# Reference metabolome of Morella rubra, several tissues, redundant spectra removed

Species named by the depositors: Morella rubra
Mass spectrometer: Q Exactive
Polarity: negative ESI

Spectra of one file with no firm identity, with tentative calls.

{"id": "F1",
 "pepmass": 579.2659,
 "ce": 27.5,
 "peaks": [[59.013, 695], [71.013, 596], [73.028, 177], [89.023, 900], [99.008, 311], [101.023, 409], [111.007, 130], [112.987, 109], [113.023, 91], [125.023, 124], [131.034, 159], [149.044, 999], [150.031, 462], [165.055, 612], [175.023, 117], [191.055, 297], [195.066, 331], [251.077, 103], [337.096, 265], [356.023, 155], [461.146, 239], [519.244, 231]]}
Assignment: Fragments with one fitting formula: 150.031 C6H4N3O2-.

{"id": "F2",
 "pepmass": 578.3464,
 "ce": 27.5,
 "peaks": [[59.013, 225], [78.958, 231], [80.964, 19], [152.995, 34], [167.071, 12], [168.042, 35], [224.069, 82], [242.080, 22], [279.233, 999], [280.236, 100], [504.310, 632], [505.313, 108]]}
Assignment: A weak lead: LPC 18:2, C26H50NO7P, [M+CH3COO]-. Confidence 0.50.
Fragment ions: 504.310 C25H47NO7P-; 279.233 C18H31O2-; 224.069 C7H15NO5P-

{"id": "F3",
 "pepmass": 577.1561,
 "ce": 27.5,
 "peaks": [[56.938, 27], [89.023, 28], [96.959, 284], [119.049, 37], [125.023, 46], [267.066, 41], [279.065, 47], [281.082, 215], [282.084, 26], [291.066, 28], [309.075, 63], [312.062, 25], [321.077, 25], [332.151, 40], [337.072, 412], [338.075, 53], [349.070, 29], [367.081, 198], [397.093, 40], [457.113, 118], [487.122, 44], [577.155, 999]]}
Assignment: Tentatively O=c1cc(-c2ccccc2)oc2c(C3OC(CO)C(O)C(O)C3O)c(O)c(C3OC(CO)C(O)C(O)C3O)c(O)c12 or a related isomer (C27H30O14, [M-H]-). Class: Flavonoids. Confidence 0.53.
Fragment ions: 577.155 C27H29O14- (precursor); 457.113 C23H21O10-; 397.093 C21H17O8-; 337.072 C19H13O6-; 321.077 C19H13O5-; 291.066 C18H11O4-; 281.082 C17H13O4-; 267.066 C16H11O4-
Chance of each structure for C27H30O14 [M-H]-: 0.17 O=c1cc(-c2ccccc2)oc2c(C3OC(CO)C(O)C(O)C3O)c(O)c(C3OC(CO)C(O)C(O)C3O)c(O)c12; 0.83 none of these

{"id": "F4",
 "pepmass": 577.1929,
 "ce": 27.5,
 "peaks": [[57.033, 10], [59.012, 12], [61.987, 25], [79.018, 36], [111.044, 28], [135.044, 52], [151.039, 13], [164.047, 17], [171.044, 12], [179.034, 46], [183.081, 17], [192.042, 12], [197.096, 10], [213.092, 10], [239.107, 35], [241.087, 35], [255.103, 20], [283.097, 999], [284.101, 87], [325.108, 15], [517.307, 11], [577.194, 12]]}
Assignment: Ion C28H33O13-, likely [M-H]- of C28H34O13; structure open. Confidence 0.80.
Fragment ions: 577.194 C28H33O13- (precursor); 283.097 C17H15O4-; 179.034 C9H7O4-

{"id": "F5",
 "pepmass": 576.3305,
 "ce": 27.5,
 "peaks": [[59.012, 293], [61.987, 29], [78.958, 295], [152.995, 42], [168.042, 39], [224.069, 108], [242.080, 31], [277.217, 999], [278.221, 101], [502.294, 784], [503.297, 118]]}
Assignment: Ion C28H51NO9P-, likely [M+CH3COO]- of C26H48NO7P; structure open. Class: Glycerophospholipids. Confidence 0.85.
Fragment ions: 502.294 C25H45NO7P-; 277.217 C18H29O2-; 224.069 C7H15NO5P-; 152.995 C3H6O5P-

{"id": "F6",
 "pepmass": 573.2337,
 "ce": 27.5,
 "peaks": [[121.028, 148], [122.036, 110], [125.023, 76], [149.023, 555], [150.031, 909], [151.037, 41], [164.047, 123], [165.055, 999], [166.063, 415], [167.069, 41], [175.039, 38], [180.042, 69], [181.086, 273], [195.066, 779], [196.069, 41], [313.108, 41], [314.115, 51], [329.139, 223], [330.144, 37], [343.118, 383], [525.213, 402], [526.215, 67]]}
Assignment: Fragments with one fitting formula: 150.031 C6H4N3O2-, 122.036 C5H4N3O-.

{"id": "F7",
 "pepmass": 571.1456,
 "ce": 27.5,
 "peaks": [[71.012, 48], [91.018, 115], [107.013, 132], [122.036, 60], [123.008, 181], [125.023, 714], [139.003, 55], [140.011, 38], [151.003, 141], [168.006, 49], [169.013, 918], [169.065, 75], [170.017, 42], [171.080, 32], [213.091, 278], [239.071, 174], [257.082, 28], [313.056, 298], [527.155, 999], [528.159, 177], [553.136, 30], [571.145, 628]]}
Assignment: Neutral losses: CO2 to 527.155. Fragments with one fitting formula: 122.036 C5H4N3O-.

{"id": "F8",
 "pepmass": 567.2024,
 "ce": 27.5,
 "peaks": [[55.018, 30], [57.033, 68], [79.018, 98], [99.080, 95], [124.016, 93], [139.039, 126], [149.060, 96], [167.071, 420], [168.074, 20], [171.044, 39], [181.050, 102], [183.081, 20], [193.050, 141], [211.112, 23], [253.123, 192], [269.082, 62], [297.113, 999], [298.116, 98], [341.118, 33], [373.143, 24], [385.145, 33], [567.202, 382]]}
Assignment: Not annotated.

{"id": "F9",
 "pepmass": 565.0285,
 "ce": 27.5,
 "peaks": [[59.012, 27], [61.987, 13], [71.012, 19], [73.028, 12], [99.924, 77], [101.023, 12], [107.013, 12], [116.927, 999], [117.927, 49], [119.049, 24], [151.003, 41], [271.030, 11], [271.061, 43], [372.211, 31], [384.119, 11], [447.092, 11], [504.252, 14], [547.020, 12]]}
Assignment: Likely inorganic or metal-containing ion. Confidence 0.80.

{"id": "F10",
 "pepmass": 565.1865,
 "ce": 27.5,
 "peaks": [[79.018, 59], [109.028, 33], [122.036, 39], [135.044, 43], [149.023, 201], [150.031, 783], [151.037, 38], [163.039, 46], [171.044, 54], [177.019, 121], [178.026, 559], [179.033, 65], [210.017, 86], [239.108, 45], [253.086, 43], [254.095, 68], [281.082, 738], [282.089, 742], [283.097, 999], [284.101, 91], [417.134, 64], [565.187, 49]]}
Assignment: Best ion formula, uncertain: C34H29O8-. Confidence 0.55.
Fragment ions: 565.187 C34H29O8- (precursor); 417.134 C25H21O6-; 283.097 C17H15O4-; 282.089 C17H14O4-•; 281.082 C17H13O4-; 253.086 C16H13O3-; 239.108 C16H15O2-; 178.026 C9H6O4-•; 177.019 C9H5O4-; 171.044 C11H7O2-

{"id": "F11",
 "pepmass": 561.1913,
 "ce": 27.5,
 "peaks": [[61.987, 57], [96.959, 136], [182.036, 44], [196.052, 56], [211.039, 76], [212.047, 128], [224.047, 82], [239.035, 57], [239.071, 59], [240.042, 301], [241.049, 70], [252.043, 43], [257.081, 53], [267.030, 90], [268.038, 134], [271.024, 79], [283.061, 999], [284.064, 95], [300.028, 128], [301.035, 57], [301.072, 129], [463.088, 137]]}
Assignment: Formula candidates: C27H33N2O9S- (score 0.21, explains 82%).

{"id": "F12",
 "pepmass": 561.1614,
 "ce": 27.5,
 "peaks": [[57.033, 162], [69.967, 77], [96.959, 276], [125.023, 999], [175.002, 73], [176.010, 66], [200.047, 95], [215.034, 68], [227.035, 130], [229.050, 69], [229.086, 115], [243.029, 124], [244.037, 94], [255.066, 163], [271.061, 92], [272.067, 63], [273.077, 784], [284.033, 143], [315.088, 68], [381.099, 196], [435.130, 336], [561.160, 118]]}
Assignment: Best ion formula, uncertain: C27H29O13-. Confidence 0.80.
Fragment ions: 561.160 C27H29O13- (precursor); 435.130 C21H23O10-; 381.099 C21H17O7-; 315.088 C17H15O6-; 284.033 C15H8O6-•; 273.077 C15H13O5-; 271.061 C15H11O5-; 255.066 C15H11O4-; 229.086 C14H13O3-; 229.050 C13H9O4-; 227.035 C13H7O4-

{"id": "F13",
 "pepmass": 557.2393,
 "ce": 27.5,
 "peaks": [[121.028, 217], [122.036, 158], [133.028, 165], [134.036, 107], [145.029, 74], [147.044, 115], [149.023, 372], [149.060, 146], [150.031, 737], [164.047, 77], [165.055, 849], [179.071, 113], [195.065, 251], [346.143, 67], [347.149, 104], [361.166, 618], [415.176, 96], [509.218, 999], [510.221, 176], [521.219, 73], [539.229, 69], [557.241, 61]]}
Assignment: Fragments with one fitting formula: 150.031 C6H4N3O2-, 122.036 C5H4N3O-.

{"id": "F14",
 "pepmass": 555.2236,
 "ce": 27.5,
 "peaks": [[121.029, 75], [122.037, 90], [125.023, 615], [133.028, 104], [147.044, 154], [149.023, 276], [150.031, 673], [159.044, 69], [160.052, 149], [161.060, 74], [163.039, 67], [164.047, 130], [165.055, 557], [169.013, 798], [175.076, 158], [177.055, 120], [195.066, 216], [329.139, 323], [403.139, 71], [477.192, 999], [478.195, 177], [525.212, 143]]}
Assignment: Fragments with one fitting formula: 150.031 C6H4N3O2-, 122.037 C5H4N3O-.

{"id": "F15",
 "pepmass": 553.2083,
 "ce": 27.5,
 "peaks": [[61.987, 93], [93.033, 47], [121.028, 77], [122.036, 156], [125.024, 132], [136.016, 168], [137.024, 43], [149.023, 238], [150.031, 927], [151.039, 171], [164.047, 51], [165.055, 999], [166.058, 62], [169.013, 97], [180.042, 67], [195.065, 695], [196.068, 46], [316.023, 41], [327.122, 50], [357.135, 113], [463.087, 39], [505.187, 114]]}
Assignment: Fragments with one fitting formula: 150.031 C6H4N3O2-, 122.036 C5H4N3O-.
